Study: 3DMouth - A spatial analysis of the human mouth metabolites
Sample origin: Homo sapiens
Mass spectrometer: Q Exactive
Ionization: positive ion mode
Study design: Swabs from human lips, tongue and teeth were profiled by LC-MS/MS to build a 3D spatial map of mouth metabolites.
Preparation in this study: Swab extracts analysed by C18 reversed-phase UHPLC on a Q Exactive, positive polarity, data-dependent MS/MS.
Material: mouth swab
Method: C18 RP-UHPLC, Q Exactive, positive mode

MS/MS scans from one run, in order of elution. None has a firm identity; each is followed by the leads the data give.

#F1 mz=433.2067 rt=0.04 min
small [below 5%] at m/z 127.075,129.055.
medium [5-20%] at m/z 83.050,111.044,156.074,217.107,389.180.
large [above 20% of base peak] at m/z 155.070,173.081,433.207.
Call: Tentatively 1,4,7,14,17,20-hexaoxacyclohexacosane-8,13,21,26-tetrone, O=C1CCCCC(=O)OCCOCCOC(=O)CCCCC(=O)OCCOCCO1 (C20H32O10, [M+H]+). Likely class: Carboxylic acids and derivatives. Estimated probability 0.67.
Structure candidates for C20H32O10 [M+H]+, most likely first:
- 1,4,7,14,17,20-hexaoxacyclohexacosane-8,13,21,26-tetrone, O=C1CCCCC(=O)OCCOCCOC(=O)CCCCC(=O)OCCOCCO1: 0.67
- other: 0.33

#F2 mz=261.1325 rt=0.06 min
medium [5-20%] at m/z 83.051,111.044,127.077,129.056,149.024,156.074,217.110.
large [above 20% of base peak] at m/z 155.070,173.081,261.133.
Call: Reads as magnesium adduct ion (MgC12H19N3O2+). Estimated probability 0.65.

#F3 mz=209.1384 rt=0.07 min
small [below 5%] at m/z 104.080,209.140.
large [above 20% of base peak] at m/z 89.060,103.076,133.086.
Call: Likely COCCOCCOCCOCCO (C9H20O5, [M+H]+). Likely class: Organooxygen compounds. Estimated probability 0.71.
Structure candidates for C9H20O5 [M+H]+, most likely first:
- COCCOCCOCCOCCO: 0.71
- other: 0.29

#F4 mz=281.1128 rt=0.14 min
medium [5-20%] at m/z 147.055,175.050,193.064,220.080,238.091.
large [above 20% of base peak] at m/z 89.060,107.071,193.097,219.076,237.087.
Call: Ranked ion formulas (unconfirmed): C13H17N2O5+ 0.29. Small ions: 107.071 C4H11O3+, 89.060 C4H9O2+.

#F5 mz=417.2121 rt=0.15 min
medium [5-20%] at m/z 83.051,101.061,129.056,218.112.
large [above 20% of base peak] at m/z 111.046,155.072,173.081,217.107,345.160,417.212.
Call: C20H33O9+; most likely C20H32O9 as [M+H]+. No structure assigned. Estimated probability 0.73.
Structure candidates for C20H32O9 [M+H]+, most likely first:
- O=C1CCCCC(=O)OCCOCCOC(=O)CCCCC(=O)OCCCCO1 (in silico): 0.12
- CC1CCOC(=O)CCCCC(=O)OCCOCCOC(=O)CCCCC(=O)O1 (in silico): 0.03
- other: 0.85

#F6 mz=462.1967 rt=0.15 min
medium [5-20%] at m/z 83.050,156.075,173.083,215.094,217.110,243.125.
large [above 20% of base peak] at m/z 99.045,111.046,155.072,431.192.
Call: Small ions: 111.046 C6H7O2+, 99.045 C5H7O2+.

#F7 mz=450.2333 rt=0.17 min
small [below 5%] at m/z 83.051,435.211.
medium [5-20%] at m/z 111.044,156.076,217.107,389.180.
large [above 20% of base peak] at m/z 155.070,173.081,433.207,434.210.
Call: Peaks explained: 433.207 C20H33O10+, 389.180 C18H29O9+, 217.107 C10H17O5+, 111.044 C6H7O2+, 83.051 C5H7O+. Likely 1,4,7,14,17,20-hexaoxacyclohexacosane-8,13,21,26-tetrone, O=C1CCCCC(=O)OCCOCCOC(=O)CCCCC(=O)OCCOCCO1 (C20H32O10, [M+NH4]+). Estimated probability 0.74.
Structure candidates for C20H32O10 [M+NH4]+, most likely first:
- 1,4,7,14,17,20-hexaoxacyclohexacosane-8,13,21,26-tetrone, O=C1CCCCC(=O)OCCOCCOC(=O)CCCCC(=O)OCCOCCO1: 0.74
- other: 0.26

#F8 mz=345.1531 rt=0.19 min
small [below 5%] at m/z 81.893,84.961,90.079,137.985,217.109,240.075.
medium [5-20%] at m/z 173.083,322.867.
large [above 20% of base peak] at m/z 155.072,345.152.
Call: Tentative composition C16H25O8+. May be an in-source fragment. Estimated probability 0.68.

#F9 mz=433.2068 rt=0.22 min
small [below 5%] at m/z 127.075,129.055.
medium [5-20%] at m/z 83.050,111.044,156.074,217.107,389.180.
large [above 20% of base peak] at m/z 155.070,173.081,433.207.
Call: Tentatively 1,4,7,14,17,20-hexaoxacyclohexacosane-8,13,21,26-tetrone, O=C1CCCCC(=O)OCCOCCOC(=O)CCCCC(=O)OCCOCCO1 (C20H32O10, [M+H]+). Estimated probability 0.67.
Structure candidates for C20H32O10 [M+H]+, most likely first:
- 1,4,7,14,17,20-hexaoxacyclohexacosane-8,13,21,26-tetrone, O=C1CCCCC(=O)OCCOCCOC(=O)CCCCC(=O)OCCOCCO1: 0.67
- other: 0.33

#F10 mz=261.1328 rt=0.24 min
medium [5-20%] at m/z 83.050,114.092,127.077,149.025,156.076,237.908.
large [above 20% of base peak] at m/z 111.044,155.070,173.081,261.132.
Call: Reads as magnesium adduct ion (MgC12H19N3O2+). Estimated probability 0.65.

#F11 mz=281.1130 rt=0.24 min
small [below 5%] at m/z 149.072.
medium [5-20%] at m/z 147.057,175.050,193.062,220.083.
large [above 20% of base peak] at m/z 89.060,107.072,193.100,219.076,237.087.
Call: Tentative composition C13H17N2O5+. A better scan would help confirm this. Estimated probability 0.65.
Structure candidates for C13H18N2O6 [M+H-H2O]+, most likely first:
- Cc1ccc(NC(=O)OCCO)cc1NC(=O)OCCO: 0.18
- other: 0.82

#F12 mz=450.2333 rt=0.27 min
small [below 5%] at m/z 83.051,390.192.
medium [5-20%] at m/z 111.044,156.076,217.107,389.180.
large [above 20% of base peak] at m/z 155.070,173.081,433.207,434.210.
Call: Likely 1,4,7,14,17,20-hexaoxacyclohexacosane-8,13,21,26-tetrone, O=C1CCCCC(=O)OCCOCCOC(=O)CCCCC(=O)OCCOCCO1 (C20H32O10, [M+NH4]+). Estimated probability 0.74.
Structure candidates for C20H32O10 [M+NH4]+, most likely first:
- 1,4,7,14,17,20-hexaoxacyclohexacosane-8,13,21,26-tetrone, O=C1CCCCC(=O)OCCOCCOC(=O)CCCCC(=O)OCCOCCO1: 0.74
- other: 0.26

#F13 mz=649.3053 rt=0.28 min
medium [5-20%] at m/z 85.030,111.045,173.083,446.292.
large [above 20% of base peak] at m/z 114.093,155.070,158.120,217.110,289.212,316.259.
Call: Small ions: 114.093 C6H12NO+, 85.030 C4H5O2+.

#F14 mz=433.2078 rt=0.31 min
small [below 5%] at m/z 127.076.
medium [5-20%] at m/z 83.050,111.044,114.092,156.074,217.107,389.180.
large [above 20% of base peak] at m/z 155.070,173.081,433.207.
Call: Tentatively 1,4,7,14,17,20-hexaoxacyclohexacosane-8,13,21,26-tetrone, O=C1CCCCC(=O)OCCOCCOC(=O)CCCCC(=O)OCCOCCO1 (C20H32O10, [M+H]+). Estimated probability 0.67.
Structure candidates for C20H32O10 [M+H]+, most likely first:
- 1,4,7,14,17,20-hexaoxacyclohexacosane-8,13,21,26-tetrone, O=C1CCCCC(=O)OCCOCCOC(=O)CCCCC(=O)OCCOCCO1: 0.67
- other: 0.33

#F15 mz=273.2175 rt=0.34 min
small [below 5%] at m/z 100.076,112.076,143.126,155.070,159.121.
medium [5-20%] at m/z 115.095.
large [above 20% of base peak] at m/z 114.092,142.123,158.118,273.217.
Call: Ranked ion formulas (unconfirmed): C14H29N2O3+ 0.72. Top candidate: [M+H]+ of C14H28N2O3.

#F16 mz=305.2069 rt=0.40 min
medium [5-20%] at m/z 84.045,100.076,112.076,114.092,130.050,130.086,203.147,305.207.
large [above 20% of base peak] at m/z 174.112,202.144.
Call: Ranked ion formulas (unconfirmed): C14H29N2O5+ 0.80. Top candidate: [M+H]+ of C14H28N2O5. Small ions: 84.045 C4H6NO+.

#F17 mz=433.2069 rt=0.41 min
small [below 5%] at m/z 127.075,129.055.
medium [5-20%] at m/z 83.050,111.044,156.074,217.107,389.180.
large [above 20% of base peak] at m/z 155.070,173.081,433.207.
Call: Tentatively 1,4,7,14,17,20-hexaoxacyclohexacosane-8,13,21,26-tetrone, O=C1CCCCC(=O)OCCOCCOC(=O)CCCCC(=O)OCCOCCO1 (C20H32O10, [M+H]+). Likely class: Carboxylic acids and derivatives. Estimated probability 0.67.
Structure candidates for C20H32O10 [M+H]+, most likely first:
- 1,4,7,14,17,20-hexaoxacyclohexacosane-8,13,21,26-tetrone, O=C1CCCCC(=O)OCCOCCOC(=O)CCCCC(=O)OCCOCCO1: 0.67
- other: 0.33

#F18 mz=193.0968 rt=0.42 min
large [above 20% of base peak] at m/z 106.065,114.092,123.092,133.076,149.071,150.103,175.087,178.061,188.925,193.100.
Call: Losses from the precursor: H2O to 175.087, C2H4O2 to 133.076. Small ions: 106.065 C7H8N+.

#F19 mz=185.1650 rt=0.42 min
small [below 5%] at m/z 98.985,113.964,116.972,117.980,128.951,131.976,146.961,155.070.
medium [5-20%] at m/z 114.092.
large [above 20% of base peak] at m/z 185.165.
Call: Tentative composition C10H21N2O+.

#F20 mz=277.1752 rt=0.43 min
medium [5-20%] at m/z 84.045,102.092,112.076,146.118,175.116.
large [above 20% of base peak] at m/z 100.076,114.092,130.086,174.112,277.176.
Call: C12H25N2O5+; most likely C12H24N2O5 as [M+H]+. No structure assigned. Likely class: Oxazinanes. Estimated probability 0.89.
Structure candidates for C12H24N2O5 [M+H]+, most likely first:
- [O-][N+]1(CCOCC[N+]2([O-])CCOCC2)CCOCC1 (in silico): 0.15
- 4-[2-(2-morpholin-4-yloxyethoxy)ethoxy]morpholine, C(CON1CCOCC1)OCCON1CCOCC1: 0.04
- other: 0.81

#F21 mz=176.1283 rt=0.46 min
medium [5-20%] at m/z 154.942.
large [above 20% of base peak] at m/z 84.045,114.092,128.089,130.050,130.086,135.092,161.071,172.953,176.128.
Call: Fragment formulas: 130.086 C6H12NO2+, 114.092 C6H12NO+, 84.045 C4H6NO+. C8H18NO3+; most likely C8H17NO3 as [M+H]+. No structure assigned.

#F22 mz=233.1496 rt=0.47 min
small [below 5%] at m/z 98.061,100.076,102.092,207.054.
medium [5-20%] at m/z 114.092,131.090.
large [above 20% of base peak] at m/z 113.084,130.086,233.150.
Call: Main product ions: 130.086 C6H12NO2+, 114.092 C6H12NO+, 102.092 C5H12NO+. C10H21N2O4+; most likely C10H20N2O4 as [M+H]+. No structure assigned. Estimated probability 0.88.
Structure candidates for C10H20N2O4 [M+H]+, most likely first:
- [O-][N+]1(CC[N+]2([O-])CCOCC2)CCOCC1 (in silico): 0.12
- other: 0.88

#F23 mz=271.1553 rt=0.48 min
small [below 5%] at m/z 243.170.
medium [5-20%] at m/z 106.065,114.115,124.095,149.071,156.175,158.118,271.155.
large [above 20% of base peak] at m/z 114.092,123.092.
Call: Fragment formulas: 149.071 C8H9N2O+, 123.092 C7H11N2+, 114.092 C6H12NO+. Tentative composition C15H19N4O+. Estimated probability 0.70.
Structure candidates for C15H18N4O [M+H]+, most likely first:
- 1,3-bis(5-amino-2-methylphenyl)urea, Cc1ccc(N)cc1NC(=O)Nc1cc(N)ccc1C: 0.45
- 1,3-bis(3-amino-4-methylphenyl)urea, Cc1ccc(NC(=O)Nc2ccc(C)c(N)c2)cc1N: 0.05
- 1,3-bis(3-amino-2-methylphenyl)urea, Cc1c(N)cccc1NC(=O)Nc1cccc(N)c1C: 0.03
- other: 0.47

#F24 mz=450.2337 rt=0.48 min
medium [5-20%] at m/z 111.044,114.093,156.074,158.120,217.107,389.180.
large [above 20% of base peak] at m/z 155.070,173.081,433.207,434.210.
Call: Likely 1,4,7,14,17,20-hexaoxacyclohexacosane-8,13,21,26-tetrone, O=C1CCCCC(=O)OCCOCCOC(=O)CCCCC(=O)OCCOCCO1 (C20H32O10, [M+NH4]+). Estimated probability 0.74.
Structure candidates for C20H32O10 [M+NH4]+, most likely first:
- 1,4,7,14,17,20-hexaoxacyclohexacosane-8,13,21,26-tetrone, O=C1CCCCC(=O)OCCOCCOC(=O)CCCCC(=O)OCCOCCO1: 0.74
- other: 0.26

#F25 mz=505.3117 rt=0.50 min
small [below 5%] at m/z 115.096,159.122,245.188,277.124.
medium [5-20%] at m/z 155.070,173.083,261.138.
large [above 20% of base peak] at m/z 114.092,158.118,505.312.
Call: Peaks explained: 261.138 C18H17N2+, 158.118 C8H16NO2+, 114.092 C6H12NO+. Tentative composition C24H45N2O9+. Estimated probability 0.50.

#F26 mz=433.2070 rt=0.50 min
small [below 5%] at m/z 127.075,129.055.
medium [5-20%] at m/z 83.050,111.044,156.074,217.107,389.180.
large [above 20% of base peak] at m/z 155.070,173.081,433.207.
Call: Tentatively 1,4,7,14,17,20-hexaoxacyclohexacosane-8,13,21,26-tetrone, O=C1CCCCC(=O)OCCOCCOC(=O)CCCCC(=O)OCCOCCO1 (C20H32O10, [M+H]+). Estimated probability 0.67.
Structure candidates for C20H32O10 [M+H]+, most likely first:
- 1,4,7,14,17,20-hexaoxacyclohexacosane-8,13,21,26-tetrone, O=C1CCCCC(=O)OCCOCCOC(=O)CCCCC(=O)OCCOCCO1: 0.67
- other: 0.33

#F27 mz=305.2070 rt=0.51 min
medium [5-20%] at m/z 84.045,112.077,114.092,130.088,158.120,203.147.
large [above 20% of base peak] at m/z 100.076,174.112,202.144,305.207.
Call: Ranked ion formulas (unconfirmed): C14H29N2O5+ 0.39. Small ions: 130.088 C6H12NO2+, 112.077 C6H10NO+, 84.045 C4H6NO+.

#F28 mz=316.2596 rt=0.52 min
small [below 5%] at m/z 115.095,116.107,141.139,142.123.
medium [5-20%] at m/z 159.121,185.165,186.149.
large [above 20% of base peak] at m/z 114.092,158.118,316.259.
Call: Ranked ion formulas (unconfirmed): C16H34N3O3+ 0.51. Top candidate: [M+H]+ of C16H33N3O3.

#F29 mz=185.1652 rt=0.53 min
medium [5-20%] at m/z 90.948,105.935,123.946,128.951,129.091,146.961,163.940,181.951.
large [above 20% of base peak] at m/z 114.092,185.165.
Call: Tentative composition C10H21N2O+.

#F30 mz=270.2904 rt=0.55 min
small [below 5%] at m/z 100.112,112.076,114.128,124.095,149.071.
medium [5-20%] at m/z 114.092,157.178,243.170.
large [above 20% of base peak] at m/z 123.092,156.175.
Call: Tentative composition C16H36N3+. Estimated probability 0.61.

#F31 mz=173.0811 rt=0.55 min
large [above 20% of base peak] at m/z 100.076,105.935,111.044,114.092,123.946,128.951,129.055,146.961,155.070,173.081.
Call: Ion formula C8H13O4+; adduct and structure open. A better scan would help confirm this. Some main peaks are unassigned, so the spectrum may be mixed.

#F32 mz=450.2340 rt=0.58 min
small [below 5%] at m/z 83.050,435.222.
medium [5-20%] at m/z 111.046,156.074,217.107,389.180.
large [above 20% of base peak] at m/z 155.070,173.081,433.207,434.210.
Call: Fragment formulas: 433.207 C20H33O10+, 389.180 C18H29O9+, 217.107 C10H17O5+, 111.046 C6H7O2+. Likely 1,4,7,14,17,20-hexaoxacyclohexacosane-8,13,21,26-tetrone, O=C1CCCCC(=O)OCCOCCOC(=O)CCCCC(=O)OCCOCCO1 (C20H32O10, [M+NH4]+). Estimated probability 0.74.
Structure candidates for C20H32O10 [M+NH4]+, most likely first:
- 1,4,7,14,17,20-hexaoxacyclohexacosane-8,13,21,26-tetrone, O=C1CCCCC(=O)OCCOCCOC(=O)CCCCC(=O)OCCOCCO1: 0.74
- other: 0.26

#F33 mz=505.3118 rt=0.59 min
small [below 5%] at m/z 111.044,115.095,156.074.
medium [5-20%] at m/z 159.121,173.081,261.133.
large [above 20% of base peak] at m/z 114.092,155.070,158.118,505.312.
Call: Tentative composition C24H45N2O9+. Estimated probability 0.50.

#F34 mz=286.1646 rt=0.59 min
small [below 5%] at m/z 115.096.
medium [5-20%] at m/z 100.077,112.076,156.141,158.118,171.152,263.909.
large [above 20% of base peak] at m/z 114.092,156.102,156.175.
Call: Ranked ion formulas (unconfirmed): C14H24NO5+ 0.61. Small ions: 156.175 C10H22N+, 100.077 C5H10NO+.
